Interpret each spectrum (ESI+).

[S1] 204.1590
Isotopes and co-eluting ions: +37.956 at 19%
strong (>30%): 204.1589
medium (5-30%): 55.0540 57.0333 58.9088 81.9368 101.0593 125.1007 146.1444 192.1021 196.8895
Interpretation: Ion formula probably C10H22NO3+. Retention time: 3.6 min. CE 35.

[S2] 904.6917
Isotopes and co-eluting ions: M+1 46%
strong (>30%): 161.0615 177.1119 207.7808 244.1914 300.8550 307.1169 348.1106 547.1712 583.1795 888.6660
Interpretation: Ion formula probably C46H98NO15+. A better scan would help confirm this. Retention time: 3.6 min. CE 35.

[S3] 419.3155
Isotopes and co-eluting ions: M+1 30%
strong (>30%): 71.0852 [C5H11+] 149.0228 [C8H5O3+]
medium (5-30%): 85.1008 [C6H13+] 99.1252 131.8844 159.0362 353.3994 406.0130
Interpretation: Likely Diisononyl phthalate, CC(C)CCCCCCOC(=O)c1ccccc1C(=O)OCCCCCCC(C)C or a close isomer (C26H42O4, [M+H]+). Class: Benzene and substituted derivatives. (p = 0.80). Retention time: 3.6 min. CE 35.
Chance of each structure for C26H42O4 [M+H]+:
- Diisononyl phthalate, CC(C)CCCCCCOC(=O)c1ccccc1C(=O)OCCCCCCC(C)C, p=20%
- Bis(3,5,5-trimethylhexyl) phthalate, CC(CCOC(=O)c1ccccc1C(=O)OCCC(C)CC(C)(C)C)CC(C)(C)C, p=9%
- bis(2,4-dimethylheptyl) benzene-1,2-dicarboxylate, CCCC(C)CC(C)COC(=O)c1ccccc1C(=O)OCC(C)CC(C)CCC, p=5%
- Dinonyl phthalate, CCCCCCCCCOC(=O)c1ccccc1C(=O)OCCCCCCCCC, p=4%
- not listed, p=62%

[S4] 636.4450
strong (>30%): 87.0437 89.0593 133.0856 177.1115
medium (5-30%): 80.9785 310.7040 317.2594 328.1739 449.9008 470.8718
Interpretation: Formula: undetermined. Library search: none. The spectrum may be mixed. Retention time: 3.6 min. CE 35.

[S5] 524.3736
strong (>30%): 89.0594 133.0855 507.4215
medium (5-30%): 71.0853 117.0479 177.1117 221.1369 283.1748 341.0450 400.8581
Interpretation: Formula: undetermined. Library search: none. The spectrum may be mixed. Retention time: 3.6 min. CE 35.

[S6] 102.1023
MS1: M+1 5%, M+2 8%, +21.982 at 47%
strong (>30%): 60.0805 [C3H10N+ (loss of CH2N2)] 102.1022 [C4H12N3+ precursor]
medium (5-30%): 58.0649 [C3H8N+ (loss of CH4N2)] 60.0554 74.0961 85.0757 [C4H9N2+ (loss of NH3)]
weak (<5%): 72.0807 84.0442
Interpretation: Tentatively 2-propylguanidine, CCCN=C(N)N (C4H11N3, [M+H]+). Class: Organonitrogen compounds. (p = 0.52). Retention time: 3.6 min. CE 35.
Chance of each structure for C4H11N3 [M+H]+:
- 2-propylguanidine, CCCN=C(N)N, p=52%
- not listed, p=48%

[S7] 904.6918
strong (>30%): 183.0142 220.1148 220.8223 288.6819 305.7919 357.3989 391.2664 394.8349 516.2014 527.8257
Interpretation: Ion formula probably C46H98NO15+. A better scan would help confirm this. Much of the strong signal is not assigned to this ion. Retention time: 3.6 min. CE 35.

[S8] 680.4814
strong (>30%): 439.2026 [C26H32O4P+] 495.2649 [C30H40O4P+] 551.3279 [C34H48O4P+] 607.3902 [C38H56O4P+ (loss of C4H11N)] 663.4511 [C42H64O4P+ (loss of NH3)]
medium (5-30%): 87.0438 89.0594 247.8002 327.0769 [C18H16O4P+] 383.1409
Interpretation: C42H67NO4P+; most likely C42H63O4P as [M+NH4]+. No structure assigned. Class: Organic phosphoric acids and derivatives. (p = 0.85). Retention time: 3.6 min. CE 35.
Chance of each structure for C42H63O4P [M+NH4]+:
- Tris(2,4-di-tert-butylphenyl)phosphate, CC(C)(C)c1ccc(OP(=O)(Oc2ccc(C(C)(C)C)cc2C(C)(C)C)Oc2ccc(C(C)(C)C)cc2C(C)(C)C)c(C(C)(C)C)c1, p=30%
- not listed, p=70%

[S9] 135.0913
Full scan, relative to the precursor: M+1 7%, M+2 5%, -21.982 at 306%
strong (>30%): 135.0912 [C8H11N2+ precursor]
medium (5-30%): 80.0492 [C5H6N+ (loss of C3H5N)] 91.0538 [C7H7+ (loss of CH4N2)] 107.0600 [C6H7N2+ (loss of C2H4)] 108.0024 118.0647 [C8H8N+ (loss of NH3)]
weak (<5%): 51.9052
Interpretation: C8H11N2+; most likely C8H10N2 as [M+H]+. No structure assigned. (p = 0.78). Retention time: 3.7 min. CE 35.

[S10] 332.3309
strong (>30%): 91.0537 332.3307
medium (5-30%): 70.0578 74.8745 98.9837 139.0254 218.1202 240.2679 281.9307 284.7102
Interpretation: Tentatively Benzyl-dimethyl-tetradecylammonium, CCCCCCCCCCCCCC[N+](C)(C)Cc1ccccc1 or a related isomer (C23H42N, [M]+). Retention time: 3.7 min. CE 35.

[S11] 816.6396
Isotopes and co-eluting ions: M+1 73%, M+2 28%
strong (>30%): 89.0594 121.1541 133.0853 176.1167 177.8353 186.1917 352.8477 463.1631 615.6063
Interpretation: Ion formula probably C42H90NO13+. Much of the strong signal is not assigned to this ion. Retention time: 3.7 min. CE 35.

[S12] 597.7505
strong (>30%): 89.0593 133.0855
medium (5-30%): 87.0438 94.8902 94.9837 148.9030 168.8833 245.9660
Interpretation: Formula: undetermined. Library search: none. Retention time: 3.7 min. CE 35.

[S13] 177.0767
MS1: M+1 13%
strong (>30%): 81.0444 [C4H5N2+ (loss of C4H4N2O)] 108.0551 [C5H6N3+ (loss of C3H3NO)] 177.0765 [C8H9N4O+ precursor]
medium (5-30%): 53.0240 69.9933 73.8931 96.9078 107.0482 171.7990
Interpretation: C8H9N4O+; most likely C8H8N4O as [M+H]+. No structure assigned. (p = 0.84). Retention time: 3.7 min. CE 35.

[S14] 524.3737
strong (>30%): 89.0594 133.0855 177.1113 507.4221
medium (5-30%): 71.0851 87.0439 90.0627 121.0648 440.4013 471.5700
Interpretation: Formula: undetermined. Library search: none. The spectrum may be mixed. Retention time: 3.7 min. CE 35.

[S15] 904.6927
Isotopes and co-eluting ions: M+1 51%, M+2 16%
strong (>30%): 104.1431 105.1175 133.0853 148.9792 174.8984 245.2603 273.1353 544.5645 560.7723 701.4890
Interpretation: Ion formula probably C46H98NO15+. A better scan would help confirm this. Much of the strong signal is not assigned to this ion. Retention time: 3.7 min. CE 35.

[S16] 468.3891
strong (>30%): 89.0594 133.0861 148.8851 186.1343 283.1750 [C12H27O7+] 317.0235
medium (5-30%): 98.0813 128.8679 129.9757 369.8702
Interpretation: C24H54NO7+; most likely C24H50O7 as [M+NH4]+. No structure assigned. (p = 0.74). Retention time: 3.7 min. CE 35.
Chance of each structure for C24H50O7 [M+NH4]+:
- Hexaethylene glycol monododecyl ether, CCCCCCCCCCCCOCCOCCOCCOCCOCCOCCO, p=42%
- not listed, p=58%

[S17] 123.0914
strong (>30%): 57.0444 [C2H5N2+ (loss of C5H6)] 68.0492 [C4H6N+ (loss of C3H5N)] 83.0600 [C4H7N2+ (loss of C3H4)] 92.0365 93.0444 [C5H5N2+ (loss of C2H6)] 96.0440 107.0600 [C6H7N2+ (loss of CH4)]
medium (5-30%): 52.8939 53.9498 112.0389
Interpretation: C7H11N2+; most likely C7H10N2 as [M+H]+. No structure assigned. (p = 0.81). Retention time: 3.7 min. CE 35.

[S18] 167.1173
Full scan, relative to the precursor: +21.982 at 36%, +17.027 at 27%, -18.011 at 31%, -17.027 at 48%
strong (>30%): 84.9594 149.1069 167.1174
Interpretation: Composition C9H15N2O+; not identified further. A better scan would help confirm this. Retention time: 3.7 min. CE 35.

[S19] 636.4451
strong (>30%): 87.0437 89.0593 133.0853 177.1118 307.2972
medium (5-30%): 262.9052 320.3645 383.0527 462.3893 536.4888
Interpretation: Formula candidates: C36H62NO8+, score 0.39. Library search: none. The spectrum may be mixed. Retention time: 3.7 min. CE 35.

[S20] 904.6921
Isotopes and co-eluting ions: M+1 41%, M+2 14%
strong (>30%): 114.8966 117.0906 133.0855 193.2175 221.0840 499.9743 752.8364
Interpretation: Ion formula probably C46H98NO15+. A better scan would help confirm this. Much of the strong signal is not assigned to this ion. Retention time: 3.8 min. CE 35.

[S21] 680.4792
strong (>30%): 439.2024 [C26H32O4P+] 495.2651 [C30H40O4P+] 551.3273 [C34H48O4P+] 607.3899 [C38H56O4P+ (loss of C4H11N)] 663.4510 [C42H64O4P+ (loss of NH3)]
medium (5-30%): 87.0437 89.0592 327.0780 383.1414 460.1837
Interpretation: C42H67NO4P+; most likely C42H63O4P as [M+NH4]+. No structure assigned. (p = 0.85) The spectrum may be mixed. Retention time: 3.8 min. CE 35.
Chance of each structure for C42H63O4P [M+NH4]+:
- Tris(2,4-di-tert-butylphenyl)phosphate, CC(C)(C)c1ccc(OP(=O)(Oc2ccc(C(C)(C)C)cc2C(C)(C)C)Oc2ccc(C(C)(C)C)cc2C(C)(C)C)c(C(C)(C)C)c1, p=30%
- not listed, p=70%

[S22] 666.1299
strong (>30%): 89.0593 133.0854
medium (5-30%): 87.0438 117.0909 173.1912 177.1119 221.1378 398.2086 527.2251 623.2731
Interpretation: Formula candidates: C28H28NO18+, score 0.71. If C28H28NO18+: fragments: 177.1119 C8H17O4+, 133.0854 C6H13O3+, 117.0909 C6H13O2+, 89.0593 C4H9O2+, 87.0438 C4H7O2+. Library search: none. The spectrum may be mixed. Retention time: 3.8 min. CE 35.

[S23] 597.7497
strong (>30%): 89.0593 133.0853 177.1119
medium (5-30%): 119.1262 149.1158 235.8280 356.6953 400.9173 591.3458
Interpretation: Formula: undetermined. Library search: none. The spectrum may be mixed. Retention time: 3.8 min. CE 35.

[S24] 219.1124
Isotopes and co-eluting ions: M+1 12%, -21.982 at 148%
strong (>30%): 159.0911 [C10H11N2+ (loss of C2H4O2)] 201.1013 [C12H13N2O+ (loss of H2O)] 219.1121 [C12H15N2O2+ precursor]
medium (5-30%): 56.9412 94.9991 [C4HNO2+•] 132.0439 [C8H6NO+ (loss of C4H9NO)] 149.0704 [C8H9N2O+ (loss of C4H6O)] 173.1072 [C11H13N2+ (loss of CH2O2)]
Interpretation: C12H15N2O2+; most likely C12H14N2O2 as [M+H]+. No structure assigned. (p = 0.87). Retention time: 3.8 min. CE 35.

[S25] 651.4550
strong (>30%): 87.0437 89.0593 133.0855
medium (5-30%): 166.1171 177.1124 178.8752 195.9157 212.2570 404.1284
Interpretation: Formula: undetermined. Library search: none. The spectrum may be mixed. Retention time: 3.8 min. CE 35.

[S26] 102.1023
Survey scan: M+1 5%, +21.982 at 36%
strong (>30%): 60.0805 [C3H10N+ (loss of CH2N2)] 102.1022 [C4H12N3+ precursor]
medium (5-30%): 58.0649 [C3H8N+ (loss of CH4N2)] 60.0553 74.0961 85.0757 [C4H9N2+ (loss of NH3)]
weak (<5%): 57.0446 [C2H5N2+ (loss of C2H7N)] 60.9659 72.0804
Interpretation: Tentatively 2-propylguanidine, CCCN=C(N)N (C4H11N3, [M+H]+). Class: Organonitrogen compounds. (p = 0.53). Retention time: 3.8 min. CE 35.
Chance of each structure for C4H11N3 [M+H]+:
- 2-propylguanidine, CCCN=C(N)N, p=53%
- not listed, p=47%

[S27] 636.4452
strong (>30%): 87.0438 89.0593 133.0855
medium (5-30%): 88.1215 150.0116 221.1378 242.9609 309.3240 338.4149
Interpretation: Formula candidates: C36H62NO8+, score 0.41. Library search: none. The spectrum may be mixed. Retention time: 3.8 min. CE 35.

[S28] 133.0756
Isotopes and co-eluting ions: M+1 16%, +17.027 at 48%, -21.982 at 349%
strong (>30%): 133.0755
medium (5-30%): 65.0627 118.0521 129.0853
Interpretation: Ion formula probably C8H9N2+. Retention time: 3.8 min. CE 35.

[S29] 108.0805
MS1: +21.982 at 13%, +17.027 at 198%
strong (>30%): 108.0803 [C7H10N+ precursor]
medium (5-30%): 65.9874 80.0491 [C5H6N+ (loss of C2H4)] 92.0492 [C6H6N+ (loss of CH4)] 93.0571 [C6H7N+•]
Interpretation: C7H10N+; most likely C7H9N as [M+H]+. No structure assigned. (p = 0.88). Retention time: 3.8 min. CE 35.
Chance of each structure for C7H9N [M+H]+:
- 3-ethylpyridine, CCc1cccnc1, p=22%
- 2,4-Lutidine, Cc1ccnc(C)c1, p=20%
- 2-ethylpyridine, CCc1ccccn1, p=15%
- not listed, p=43%

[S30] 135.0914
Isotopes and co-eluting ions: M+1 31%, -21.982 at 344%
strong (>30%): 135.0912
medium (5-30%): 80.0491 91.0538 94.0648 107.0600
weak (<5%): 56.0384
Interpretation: Mass differences fit C2H4 to 107.0600. Formula: undetermined. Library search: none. Retention time: 3.8 min. CE 35.

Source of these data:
Sample origin: Homo sapiens
Instrument: Obitrap ID-X Tribrid
Decomposition stage: Skeletonised
Clinical group: deceased body donor
Method: HILIC, positive ESI, metabolomics
Material: tibial bone
Time: 219 days post-mortem
Title: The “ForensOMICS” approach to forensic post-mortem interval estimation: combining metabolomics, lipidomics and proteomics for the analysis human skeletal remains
